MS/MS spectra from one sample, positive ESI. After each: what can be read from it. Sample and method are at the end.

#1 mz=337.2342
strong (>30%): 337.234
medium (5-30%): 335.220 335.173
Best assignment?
Best ion formula, uncertain: C18H34NaO4+. This scan alone may not settle the call. Eluted at 258 s.

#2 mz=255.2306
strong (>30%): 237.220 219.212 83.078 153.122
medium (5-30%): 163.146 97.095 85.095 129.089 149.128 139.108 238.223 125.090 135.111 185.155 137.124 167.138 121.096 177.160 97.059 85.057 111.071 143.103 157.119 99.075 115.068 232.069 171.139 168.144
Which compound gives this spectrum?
Ion formula C16H31O2+; adduct and structure open. Some main peaks are unassigned, so the spectrum may be mixed. Eluted at 259 s.

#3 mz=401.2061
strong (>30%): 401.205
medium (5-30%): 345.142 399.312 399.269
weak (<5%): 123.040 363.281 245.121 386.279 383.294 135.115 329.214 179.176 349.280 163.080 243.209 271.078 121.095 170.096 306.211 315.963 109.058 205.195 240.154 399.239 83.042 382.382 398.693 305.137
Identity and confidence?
Best ion formula, uncertain: C22H29N2O5+. This spectrum alone may not be enough to confirm it. Eluted at 261 s.

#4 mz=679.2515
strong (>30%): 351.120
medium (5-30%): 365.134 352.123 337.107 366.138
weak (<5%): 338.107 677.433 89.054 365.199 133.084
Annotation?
Best ion formula, uncertain: C38H40NaO10+. Eluted at 262 s.

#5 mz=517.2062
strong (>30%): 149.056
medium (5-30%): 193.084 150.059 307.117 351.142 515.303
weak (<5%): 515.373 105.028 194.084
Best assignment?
Best ion formula, uncertain: C27H33O10+. This ion alone may not settle the call. Some main peaks are unassigned, so the spectrum may be mixed. Eluted at 262 s.

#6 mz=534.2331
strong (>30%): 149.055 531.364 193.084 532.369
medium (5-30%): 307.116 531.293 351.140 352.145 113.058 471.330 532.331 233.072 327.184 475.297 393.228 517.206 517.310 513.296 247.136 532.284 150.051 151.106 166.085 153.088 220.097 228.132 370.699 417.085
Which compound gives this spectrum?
Ion formula C27H36NO10+; adduct and structure open. This scan alone may not settle the call. Eluted at 262 s.

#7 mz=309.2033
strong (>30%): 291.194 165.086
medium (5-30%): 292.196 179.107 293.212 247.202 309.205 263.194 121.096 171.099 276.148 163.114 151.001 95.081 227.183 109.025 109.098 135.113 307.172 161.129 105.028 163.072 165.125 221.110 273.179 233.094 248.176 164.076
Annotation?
Best ion formula, uncertain: C18H29O4+. This scan alone may not settle the call. Eluted at 263 s.

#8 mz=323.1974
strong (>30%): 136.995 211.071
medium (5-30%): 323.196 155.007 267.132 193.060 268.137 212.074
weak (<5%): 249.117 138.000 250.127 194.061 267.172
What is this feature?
Best ion formula, uncertain: C15H32O5P+. This scan alone may not settle the call. Some main peaks are unassigned, so the spectrum may be mixed. Eluted at 264 s.

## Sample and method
Sample origin: Homo sapiens
Acquired on: maXis
Material: skin
Clinical group: healthy
Data set: DrugMetabolism
Accession: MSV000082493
